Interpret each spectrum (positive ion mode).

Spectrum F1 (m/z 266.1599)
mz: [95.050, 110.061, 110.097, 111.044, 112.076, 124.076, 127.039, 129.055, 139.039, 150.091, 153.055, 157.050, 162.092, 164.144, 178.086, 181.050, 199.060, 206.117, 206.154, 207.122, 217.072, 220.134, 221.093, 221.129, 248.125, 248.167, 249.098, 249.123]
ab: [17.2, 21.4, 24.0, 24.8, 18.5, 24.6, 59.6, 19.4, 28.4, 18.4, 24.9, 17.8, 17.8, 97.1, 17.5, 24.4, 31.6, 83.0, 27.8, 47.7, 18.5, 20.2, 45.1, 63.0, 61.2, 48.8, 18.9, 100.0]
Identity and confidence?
Tentative composition C11H24NO6+. This spectrum alone may not be enough to confirm it. Retention 2.2 min.

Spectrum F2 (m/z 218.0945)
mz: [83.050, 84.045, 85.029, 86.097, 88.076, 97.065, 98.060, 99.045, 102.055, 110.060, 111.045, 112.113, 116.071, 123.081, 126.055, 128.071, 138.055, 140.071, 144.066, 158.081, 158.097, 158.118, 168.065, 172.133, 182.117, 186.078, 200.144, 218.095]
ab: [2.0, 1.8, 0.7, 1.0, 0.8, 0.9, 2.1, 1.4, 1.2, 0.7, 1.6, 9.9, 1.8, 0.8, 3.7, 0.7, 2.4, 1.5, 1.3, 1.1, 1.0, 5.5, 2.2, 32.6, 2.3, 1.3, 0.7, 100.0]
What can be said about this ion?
Fragments with one fitting formula: 158.118 C8H16NO2+, 126.055 C6H8NO2+, 116.071 C5H10NO2+, 112.113 C7H14N+, 98.060 C5H8NO+, 84.045 C4H6NO+, 83.050 C5H7O+. No confident formula. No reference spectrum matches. Retention 2.2 min.

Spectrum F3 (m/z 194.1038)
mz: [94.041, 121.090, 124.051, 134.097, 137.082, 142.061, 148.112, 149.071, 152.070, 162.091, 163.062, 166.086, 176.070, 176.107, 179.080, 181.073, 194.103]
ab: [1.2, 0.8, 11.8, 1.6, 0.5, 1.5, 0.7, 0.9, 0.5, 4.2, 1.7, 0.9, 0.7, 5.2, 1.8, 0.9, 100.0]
assignment: ["C4H4N3+", null, "C5H6N3O+ (loss of C3H6N2)", null, "C6H9N4+ (loss of C2H3NO)", null, null, null, null, null, "C7H7N4O+ (loss of CH5N)", null, null, null, "C7H9N5O+•", null, "precursor"]
Identity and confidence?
Tentative composition C8H12N5O+. Confidence 0.71. Retention 2.2 min.

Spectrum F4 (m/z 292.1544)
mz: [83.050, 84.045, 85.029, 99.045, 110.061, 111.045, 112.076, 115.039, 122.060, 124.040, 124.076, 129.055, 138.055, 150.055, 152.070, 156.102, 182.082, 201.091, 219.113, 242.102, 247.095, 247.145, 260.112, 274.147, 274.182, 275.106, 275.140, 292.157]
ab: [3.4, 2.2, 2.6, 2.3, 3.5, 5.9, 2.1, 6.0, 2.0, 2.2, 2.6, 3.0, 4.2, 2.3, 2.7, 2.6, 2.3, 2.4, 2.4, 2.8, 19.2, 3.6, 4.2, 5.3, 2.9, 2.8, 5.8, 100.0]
assignment: ["C5H7O+", "C4H6NO+", "C4H5O2+", "C5H7O2+", "C6H8NO+", "C6H7O2+", "C6H10NO+", "C5H7O3+", "C7H8NO+", "C6H6NO2+", "C7H10NO+", "C6H9O3+", "C7H8NO2+", "C8H8NO2+", "C8H10NO2+", "C8H14NO2+", "C9H12NO3+", "C13H13O2+ (loss of C3H9NO2)", null, null, null, null, null, null, null, null, null, "precursor"]
Best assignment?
C16H22NO4+; most likely C16H21NO4 as [M+H]+. No structure assigned. Confidence 0.72. Retention 2.3 min.

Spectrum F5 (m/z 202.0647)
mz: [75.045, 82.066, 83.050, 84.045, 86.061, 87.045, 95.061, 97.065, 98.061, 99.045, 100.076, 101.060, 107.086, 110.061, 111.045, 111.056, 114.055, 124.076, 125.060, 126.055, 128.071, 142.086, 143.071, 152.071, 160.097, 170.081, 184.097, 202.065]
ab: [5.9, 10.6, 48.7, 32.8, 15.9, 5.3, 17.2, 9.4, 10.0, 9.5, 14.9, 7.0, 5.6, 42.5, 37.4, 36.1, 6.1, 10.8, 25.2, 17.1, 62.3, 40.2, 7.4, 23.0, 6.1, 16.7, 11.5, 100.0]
assignment: ["C3H7O2+", "C5H8N+", "C5H7O+", "C4H6NO+", "C4H8NO+", "C4H7O2+", "C5H7N2+", "C6H9O+", "C5H8NO+", "C5H7O2+", "C5H10NO+", "C5H9O2+", null, "C6H8NO+ (loss of CH4N2OS)", "C6H7O2+ (loss of CH5N3S)", "C5H7N2O+ (loss of C2H5NOS)", "C5H8NO2+ (loss of C2H4N2S)", "C7H10NO+ (loss of H2N2OS)", null, "C6H8NO2+ (loss of CH4N2S)", "C6H10NO2+ (loss of CH2N2S)", "C7H12NO2+ (loss of N2S)", null, null, null, null, null, "precursor"]
Which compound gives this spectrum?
Tentative composition C7H12N3O2S+. Confidence 0.75. Retention 2.3 min.

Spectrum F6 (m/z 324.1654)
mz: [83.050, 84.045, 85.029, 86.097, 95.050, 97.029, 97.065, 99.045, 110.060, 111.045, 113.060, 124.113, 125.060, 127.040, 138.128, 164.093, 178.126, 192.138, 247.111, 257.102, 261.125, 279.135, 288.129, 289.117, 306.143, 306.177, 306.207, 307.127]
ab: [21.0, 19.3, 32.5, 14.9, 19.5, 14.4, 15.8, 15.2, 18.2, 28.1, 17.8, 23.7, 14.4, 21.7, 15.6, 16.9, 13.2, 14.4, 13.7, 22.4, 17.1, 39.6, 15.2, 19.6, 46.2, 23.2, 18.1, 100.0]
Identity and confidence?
Fragments with one fitting formula: 164.093 C6H14NO4+, 127.040 C6H7O3+, 125.060 C7H9O2+, 124.113 C8H14N+, 113.060 C6H9O2+, 111.045 C6H7O2+, 110.060 C6H8NO+, 99.045 C5H7O2+, 97.065 C6H9O+, 97.029 C5H5O2+, 95.050 C6H7O+, 85.029 C4H5O2+, 84.045 C4H6NO+, 83.050 C5H7O+. No confident formula. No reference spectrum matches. Retention 2.3 min.

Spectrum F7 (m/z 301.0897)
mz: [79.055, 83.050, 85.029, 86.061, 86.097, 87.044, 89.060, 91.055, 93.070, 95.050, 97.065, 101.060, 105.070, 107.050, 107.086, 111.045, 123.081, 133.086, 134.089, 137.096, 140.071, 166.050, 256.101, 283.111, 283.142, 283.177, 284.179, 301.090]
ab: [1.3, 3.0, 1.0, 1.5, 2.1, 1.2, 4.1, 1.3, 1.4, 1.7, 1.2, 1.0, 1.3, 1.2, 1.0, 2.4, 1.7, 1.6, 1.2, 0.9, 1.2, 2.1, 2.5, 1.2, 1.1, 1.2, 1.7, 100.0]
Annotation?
Fragments with one fitting formula: 140.071 C7H10NO2+, 123.081 C8H11O+, 111.045 C6H7O2+, 107.086 C8H11+, 107.050 C7H7O+, 105.070 C8H9+, 101.060 C5H9O2+, 97.065 C6H9O+, 95.050 C6H7O+, 93.070 C7H9+, 91.055 C7H7+, 89.060 C4H9O2+, 87.044 C4H7O2+, 86.097 C5H12N+, 86.061 C4H8NO+, 85.029 C4H5O2+, 83.050 C5H7O+, 79.055 C6H7+. No confident formula. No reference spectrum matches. Retention 2.3 min.

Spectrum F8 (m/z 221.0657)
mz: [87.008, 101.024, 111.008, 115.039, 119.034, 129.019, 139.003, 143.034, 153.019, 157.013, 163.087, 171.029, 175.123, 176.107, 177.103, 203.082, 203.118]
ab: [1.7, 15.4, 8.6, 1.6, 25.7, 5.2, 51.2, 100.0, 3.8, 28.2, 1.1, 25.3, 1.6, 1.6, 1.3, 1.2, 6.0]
assignment: [null, "C4H5O3+", "C5H3O3+", null, "C4H7O4+", "C5H5O4+ (loss of C3H8O3)", null, "C6H7O4+ (loss of C2H6O3)", null, "C6H5O5+ (loss of C2H8O2)", null, "C7H7O5+ (loss of CH6O2)", null, null, null, null, null]
What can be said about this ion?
Likely dimethyl citrate, COC(=O)CC(O)(CC(=O)O)C(=O)OC or a close isomer (C8H12O7, [M+H]+). Confidence 0.75. Retention 2.3 min.
Possible structures for C8H12O7 [M+H]+ (probability): 0.32 dimethyl citrate, COC(=O)CC(O)(CC(=O)O)C(=O)OC; 0.25 Citronensauredimethylester, COC(=O)CC(O)(CC(=O)OC)C(=O)O; 0.05 3-methoxy-3-methoxycarbonylpentanedioic acid, COC(=O)C(CC(=O)O)(CC(=O)O)OC; 0.38 not listed

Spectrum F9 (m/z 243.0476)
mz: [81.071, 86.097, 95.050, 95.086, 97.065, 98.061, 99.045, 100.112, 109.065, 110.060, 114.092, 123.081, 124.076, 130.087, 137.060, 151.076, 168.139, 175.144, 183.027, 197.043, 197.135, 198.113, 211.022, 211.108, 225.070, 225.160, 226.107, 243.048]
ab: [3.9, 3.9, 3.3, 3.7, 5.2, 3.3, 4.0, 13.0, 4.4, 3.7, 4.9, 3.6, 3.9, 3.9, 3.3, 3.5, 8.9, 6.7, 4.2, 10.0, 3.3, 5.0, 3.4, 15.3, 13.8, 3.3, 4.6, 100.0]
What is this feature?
Losses from the precursor: CH4O to 211.022, CH2O2 to 197.043, C2H4O2 to 183.027. Fragments with one fitting formula: 99.045 C5H7O2+. No confident formula. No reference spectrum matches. Retention 2.4 min.

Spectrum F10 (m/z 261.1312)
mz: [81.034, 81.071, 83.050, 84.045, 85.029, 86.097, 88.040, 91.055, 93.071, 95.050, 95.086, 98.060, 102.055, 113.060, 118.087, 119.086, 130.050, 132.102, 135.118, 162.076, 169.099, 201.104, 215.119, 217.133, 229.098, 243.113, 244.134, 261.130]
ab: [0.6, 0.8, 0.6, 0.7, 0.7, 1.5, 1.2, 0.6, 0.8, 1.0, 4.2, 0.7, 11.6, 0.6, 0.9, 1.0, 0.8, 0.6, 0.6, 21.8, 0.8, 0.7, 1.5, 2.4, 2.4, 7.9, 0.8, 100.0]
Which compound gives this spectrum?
Fragments with one fitting formula: 102.055 C4H8NO2+, 95.086 C7H11+, 88.040 C3H6NO2+, 86.097 C5H12N+. No confident formula. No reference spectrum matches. Retention 2.4 min.

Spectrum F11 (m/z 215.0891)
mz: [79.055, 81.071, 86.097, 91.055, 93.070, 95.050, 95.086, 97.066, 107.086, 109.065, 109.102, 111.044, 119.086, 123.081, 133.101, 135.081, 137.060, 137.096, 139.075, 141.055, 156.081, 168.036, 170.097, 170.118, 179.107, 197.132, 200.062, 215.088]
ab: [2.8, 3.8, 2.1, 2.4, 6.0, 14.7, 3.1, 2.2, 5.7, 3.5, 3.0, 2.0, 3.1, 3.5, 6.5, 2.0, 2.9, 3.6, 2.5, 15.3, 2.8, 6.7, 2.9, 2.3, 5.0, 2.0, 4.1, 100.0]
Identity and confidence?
Fragments with one fitting formula: 141.055 C7H9O3+, 91.055 C7H7+, 79.055 C6H7+. No confident formula. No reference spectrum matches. Retention 2.4 min.

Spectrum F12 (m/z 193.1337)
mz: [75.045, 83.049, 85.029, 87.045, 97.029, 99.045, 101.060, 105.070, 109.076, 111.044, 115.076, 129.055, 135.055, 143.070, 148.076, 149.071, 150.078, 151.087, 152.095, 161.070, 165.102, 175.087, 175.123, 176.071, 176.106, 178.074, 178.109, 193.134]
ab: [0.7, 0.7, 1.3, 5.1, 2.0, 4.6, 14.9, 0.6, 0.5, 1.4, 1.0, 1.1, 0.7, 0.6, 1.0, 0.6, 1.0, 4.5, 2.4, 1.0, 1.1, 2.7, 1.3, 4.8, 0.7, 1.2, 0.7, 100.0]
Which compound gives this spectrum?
Tentative composition C11H17N2O+. Retention 2.5 min.

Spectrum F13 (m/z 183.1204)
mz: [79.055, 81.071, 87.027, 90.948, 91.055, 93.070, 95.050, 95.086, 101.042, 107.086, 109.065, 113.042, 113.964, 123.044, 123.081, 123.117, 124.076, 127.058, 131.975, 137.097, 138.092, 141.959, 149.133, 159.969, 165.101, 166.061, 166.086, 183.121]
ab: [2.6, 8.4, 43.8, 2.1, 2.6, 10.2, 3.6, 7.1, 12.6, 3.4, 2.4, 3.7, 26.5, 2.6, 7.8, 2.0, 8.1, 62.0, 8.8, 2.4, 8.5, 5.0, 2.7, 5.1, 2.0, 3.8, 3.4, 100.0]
assignment: ["C6H7+", "C6H9+", "C4H7S+ (loss of C7H12)", null, "C7H7+ (loss of C4H12S)", "C7H9+ (loss of C4H10S)", null, "C7H11+ (loss of C4H8S)", "C5H9S+ (loss of C6H10)", "C8H11+ (loss of C3H8S)", null, "C6H9S+ (loss of C5H10)", null, null, null, null, null, "C7H11S+ (loss of C4H8)", null, null, null, null, "C11H17+ (loss of H2S)", null, null, null, null, "precursor"]
Which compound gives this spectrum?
Tentative composition C11H19S+. Confidence 0.76. Retention 2.5 min.

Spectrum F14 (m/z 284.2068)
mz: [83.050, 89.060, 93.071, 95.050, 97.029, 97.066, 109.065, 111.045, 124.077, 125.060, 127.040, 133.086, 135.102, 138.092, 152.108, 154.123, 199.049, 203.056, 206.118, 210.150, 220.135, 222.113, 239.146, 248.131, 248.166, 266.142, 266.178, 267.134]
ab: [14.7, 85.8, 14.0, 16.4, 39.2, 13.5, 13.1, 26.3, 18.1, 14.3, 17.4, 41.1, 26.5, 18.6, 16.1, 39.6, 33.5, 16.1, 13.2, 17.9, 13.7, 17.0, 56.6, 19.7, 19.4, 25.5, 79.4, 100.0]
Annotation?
Ion formula C12H30NO6+; adduct and structure open. This scan alone may not settle the call. Retention 2.5 min.

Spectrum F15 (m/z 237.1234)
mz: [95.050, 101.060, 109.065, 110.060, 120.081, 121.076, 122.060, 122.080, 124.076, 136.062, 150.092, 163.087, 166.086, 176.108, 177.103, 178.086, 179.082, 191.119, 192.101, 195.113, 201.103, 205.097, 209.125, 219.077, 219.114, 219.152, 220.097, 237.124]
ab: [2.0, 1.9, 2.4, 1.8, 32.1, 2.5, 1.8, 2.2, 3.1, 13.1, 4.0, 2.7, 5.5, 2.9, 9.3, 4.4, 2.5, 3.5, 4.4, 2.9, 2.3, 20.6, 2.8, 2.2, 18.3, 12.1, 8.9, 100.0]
assignment: ["C6H7O+", "C5H9O2+", "C7H9O+", "C6H8NO+", "C8H10N+", "C7H9N2+", "C7H8NO+", null, "C7H10NO+", null, "C9H12NO+ (loss of C3H5NO2)", "C9H11N2O+ (loss of C3H6O2)", "C9H12NO2+ (loss of C3H5NO)", "C11H14NO+ (loss of CH3NO2)", "C10H13N2O+ (loss of C2H4O2)", "C10H12NO2+ (loss of C2H5NO)", "C9H11N2O2+ (loss of C3H6O)", "C11H15N2O+ (loss of CH2O2)", null, "C10H15N2O2+ (loss of C2H2O)", "C12H13N2O+ (loss of 2 H2O)", "C11H13N2O2+ (loss of CH4O)", null, null, "C12H15N2O2+ (loss of H2O)", null, "C12H14NO3+ (loss of NH3)", "precursor"]
Annotation?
C12H17N2O3+; most likely C12H16N2O3 as [M+H]+. No structure assigned. Confidence 0.83. Retention 2.5 min.

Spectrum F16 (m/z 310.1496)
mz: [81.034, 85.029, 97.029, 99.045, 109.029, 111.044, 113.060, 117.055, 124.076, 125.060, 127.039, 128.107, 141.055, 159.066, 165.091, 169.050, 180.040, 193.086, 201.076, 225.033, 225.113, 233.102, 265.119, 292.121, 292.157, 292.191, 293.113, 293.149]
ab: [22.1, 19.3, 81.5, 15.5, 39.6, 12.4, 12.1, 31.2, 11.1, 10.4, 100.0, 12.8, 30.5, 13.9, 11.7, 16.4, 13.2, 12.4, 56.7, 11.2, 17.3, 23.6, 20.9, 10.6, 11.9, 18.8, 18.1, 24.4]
assignment: ["C5H5O+", "C4H5O2+", "C5H5O2+", "C5H7O2+", "C6H5O2+", "C6H7O2+", "C6H9O2+", "C5H9O3+", null, "C7H9O2+", "C6H7O3+", null, "C7H9O3+", "C7H11O4+", "C10H13O2+", "C8H9O4+", null, "C11H13O3+", "C9H13O5+", null, null, null, null, null, null, null, null, null]
Annotation?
C12H24NO8+; most likely C12H20O8 as [M+NH4]+. No structure assigned. Confidence 0.90. Retention 2.5 min.

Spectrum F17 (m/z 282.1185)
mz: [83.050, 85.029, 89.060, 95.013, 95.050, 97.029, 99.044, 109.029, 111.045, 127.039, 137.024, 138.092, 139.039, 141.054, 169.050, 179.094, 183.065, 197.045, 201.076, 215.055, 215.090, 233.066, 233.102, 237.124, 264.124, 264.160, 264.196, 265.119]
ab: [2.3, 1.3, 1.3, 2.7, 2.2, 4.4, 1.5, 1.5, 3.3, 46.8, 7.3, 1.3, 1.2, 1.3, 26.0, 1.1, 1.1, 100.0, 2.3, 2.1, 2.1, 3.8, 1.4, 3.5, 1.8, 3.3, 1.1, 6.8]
assignment: [null, null, null, null, null, "C5H5O2+", null, null, null, "C6H7O3+", "C7H5O3+", null, null, null, "C8H9O4+", null, null, "C9H9O5+ (loss of CH11NO3)", null, null, null, null, null, null, null, null, null, null]
Identity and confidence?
C10H20NO8+; most likely C10H16O8 as [M+NH4]+. No structure assigned. Confidence 0.88. Retention 2.6 min.

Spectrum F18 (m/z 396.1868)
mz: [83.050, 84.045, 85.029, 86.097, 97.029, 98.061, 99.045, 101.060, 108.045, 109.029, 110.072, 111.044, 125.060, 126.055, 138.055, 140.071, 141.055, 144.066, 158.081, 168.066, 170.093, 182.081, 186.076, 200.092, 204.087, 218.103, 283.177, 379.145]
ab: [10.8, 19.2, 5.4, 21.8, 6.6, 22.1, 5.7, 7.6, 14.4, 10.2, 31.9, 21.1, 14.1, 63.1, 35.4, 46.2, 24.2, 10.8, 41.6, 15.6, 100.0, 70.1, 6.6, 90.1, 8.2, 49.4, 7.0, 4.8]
assignment: ["C5H7O+", "C4H6NO+", "C4H5O2+", "C5H12N+", "C5H5O2+", "C5H8NO+", "C5H7O2+", "C5H9O2+", "C6H6NO+", "C6H5O2+", null, "C6H7O2+", "C7H9O2+", "C6H8NO2+", "C7H8NO2+", "C7H10NO2+", "C7H9O3+", "C6H10NO3+", "C7H12NO3+", "C8H10NO3+", null, "C9H12NO3+", "C8H12NO4+", "C9H14NO4+", "C8H14NO5+", "C9H16NO5+", null, null]
Which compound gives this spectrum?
C16H30NO10+; most likely C16H29NO10 as [M+H]+. No structure assigned. Confidence 0.92. Retention 2.6 min.

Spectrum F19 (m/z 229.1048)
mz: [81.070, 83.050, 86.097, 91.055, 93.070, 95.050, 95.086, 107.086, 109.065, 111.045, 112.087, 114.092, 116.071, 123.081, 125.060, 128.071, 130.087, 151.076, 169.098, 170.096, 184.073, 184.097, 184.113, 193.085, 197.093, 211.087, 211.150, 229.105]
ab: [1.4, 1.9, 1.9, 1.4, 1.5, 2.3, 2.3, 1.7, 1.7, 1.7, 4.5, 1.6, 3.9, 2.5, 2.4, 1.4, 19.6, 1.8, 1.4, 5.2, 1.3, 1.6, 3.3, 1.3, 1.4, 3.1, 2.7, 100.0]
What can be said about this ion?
Tentative composition C9H18NaO5+. This scan alone may not settle the call. Retention 2.6 min.

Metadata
Source given for the study: environmental samples
Mass spectrometer: Q Exactive
Preparation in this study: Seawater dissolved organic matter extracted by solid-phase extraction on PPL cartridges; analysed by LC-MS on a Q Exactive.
Extract: solid-phase extraction, PPL cartridge
Material: seawater dissolved organic matter
Setting: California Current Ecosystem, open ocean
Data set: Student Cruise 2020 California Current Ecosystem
